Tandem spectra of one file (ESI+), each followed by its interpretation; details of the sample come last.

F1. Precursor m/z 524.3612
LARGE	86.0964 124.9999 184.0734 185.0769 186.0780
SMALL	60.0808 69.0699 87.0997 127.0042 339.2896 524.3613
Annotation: Fragments with one fitting formula: 86.0964 C5H12N+, 60.0808 C3H10N+.

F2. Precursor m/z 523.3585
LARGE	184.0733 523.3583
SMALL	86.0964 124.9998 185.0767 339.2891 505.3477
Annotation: Composition C26H53NO7P+; not identified further. Class: Glycerophospholipids. What was isolated is the M+1 isotope of that ion. (p = 0.98).

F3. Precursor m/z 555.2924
LARGE	155.0105 [C3H8O5P+] 313.2739 [C19H37O3+] 537.2821 [C25H46O10P+ loss of H2O] 555.2924 [precursor]
SMALL	71.0856 [C5H11+] 81.0699 [C6H9+] 85.1012 [C6H13+] 95.0855 [C7H11+] 98.9842 [H4O4P+] 239.2370 [C16H31O+] 317.0635 [C9H18O10P+] 393.2401 [C19H38O6P+] 401.2900 [C22H41O6+]
Annotation: Likely the lipid LPI 16:0 (C25H49O12P, [M+H-H2O]+). (p = 0.81).

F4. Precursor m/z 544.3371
LARGE	86.0964 [C5H12N+] 104.1070 [C5H14NO+] 485.2639 [C23H43NaO7P+ loss of C3H9N] 544.3372 [precursor]
Annotation: C26H52NNaO7P+; most likely C26H52NO7P as [M+Na]+. No structure assigned. Class: Glycerophospholipids. (p = 0.84).

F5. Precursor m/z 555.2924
LARGE	155.0105 [C3H8O5P+] 313.2738 [C19H37O3+] 537.2822 [C25H46O10P+ loss of H2O] 555.2921 [precursor]
Annotation: Tentatively the lipid LPI 16:0 (C25H49O12P, [M+H-H2O]+). Another ion of the same compound would help confirm this. (p = 0.50).

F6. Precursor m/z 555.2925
LARGE	155.0104 [C3H8O5P+] 313.2737 [C19H37O3+] 537.2819 [C25H46O10P+ loss of H2O] 555.2919 [precursor]
SMALL	71.0855 [C5H11+] 81.0698 [C6H9+] 83.0855 [C6H11+] 85.1012 [C6H13+] 95.0855 [C7H11+] 98.9841 [H4O4P+] 239.2367 [C16H31O+] 317.0629 [C9H18O10P+] 393.2400 [C19H38O6P+] 401.2900 [C22H41O6+]
Annotation: Likely the lipid LPI 16:0 (C25H49O12P, [M+H-H2O]+). (p = 0.82).

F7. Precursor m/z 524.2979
LARGE	86.0964 [C5H12N+] 124.9999 [C2H6O4P+] 184.0734 [C5H15NO4P+] 185.0768
SMALL	60.0808 [C3H10N+] 87.0997 186.0778 339.2897 [C21H39O3+]
Annotation: Tentatively the lipid PC 16:1;O (C24H46NO9P, [M+H]+). (p = 0.69).

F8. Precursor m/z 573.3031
LARGE	313.2738 [C19H37O3+] 555.2924 [C25H48O11P+ loss of H2O]
SMALL	155.0103 [C3H8O5P+] 537.2819 [C25H46O10P+ loss of 2 H2O]
Annotation: Tentatively the lipid LPI 16:0 (C25H49O12P, [M+H]+). (p = 0.57).

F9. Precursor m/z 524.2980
LARGE	104.1070 [C5H14NO+] 184.0733 [C5H15NO4P+] 185.0769 339.2892 [C21H39O3+]
Annotation: C24H47NO9P+; most likely C24H46NO9P as [M+H]+. No structure assigned. Class: Glycerophospholipids. (p = 0.92).

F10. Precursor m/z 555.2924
LARGE	155.0105 [C3H8O5P+] 313.2738 [C19H37O3+] 537.2820 [C25H46O10P+ loss of H2O] 555.2926 [precursor]
SMALL	71.0856 [C5H11+] 85.1012 [C6H13+] 95.0855 [C7H11+] 98.9841 [H4O4P+] 239.2371 [C16H31O+] 317.0634 [C9H18O10P+] 393.2402 [C19H38O6P+] 401.2899 [C22H41O6+]
Annotation: Likely the lipid LPI 16:0 (C25H49O12P, [M+H-H2O]+). (p = 0.81).

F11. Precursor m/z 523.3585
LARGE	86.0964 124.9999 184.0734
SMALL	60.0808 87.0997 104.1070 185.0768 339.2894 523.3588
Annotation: Composition C26H53NO7P+; not identified further. Class: Glycerophospholipids. What was isolated is the M+1 isotope of that ion. (p = 0.98).

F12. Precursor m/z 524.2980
LARGE	104.1070 [C5H14NO+] 184.0734 [C5H15NO4P+] 339.2894 [C21H39O3+]
Annotation: C24H47NO9P+; most likely C24H46NO9P as [M+H]+. No structure assigned. Class: Glycerophospholipids. (p = 0.94).

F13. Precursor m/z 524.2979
LARGE	184.0735 [C5H15NO4P+] 185.0768 186.0779 339.2895 [C21H39O3+]
Annotation: Tentatively the lipid PC 16:1;O (C24H46NO9P, [M+H]+). (p = 0.67).

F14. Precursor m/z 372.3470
LARGE	60.0444 [C2H6NO+] 328.3211 [C20H42NO2+ loss of C2H4O] 372.3472 [precursor]
SMALL	88.0757 [C4H10NO+] 310.3105 [C20H40NO+ loss of C2H6O2]
Annotation: Ion formula probably C22H46NO3+. (p = 0.75).

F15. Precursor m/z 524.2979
LARGE	184.0734 [C5H15NO4P+] 185.0769 186.0778
SMALL	339.2893 [C21H39O3+]
Annotation: Tentatively the lipid PC 16:1;O (C24H46NO9P, [M+H]+). (p = 0.67).

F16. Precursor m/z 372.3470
LARGE	60.0444 [C2H6NO+] 372.3472 [precursor]
SMALL	88.0757 [C4H10NO+] 310.3105 [C20H40NO+ loss of C2H6O2] 328.3212 [C20H42NO2+ loss of C2H4O]
Annotation: Ion formula probably C22H46NO3+. (p = 0.75).
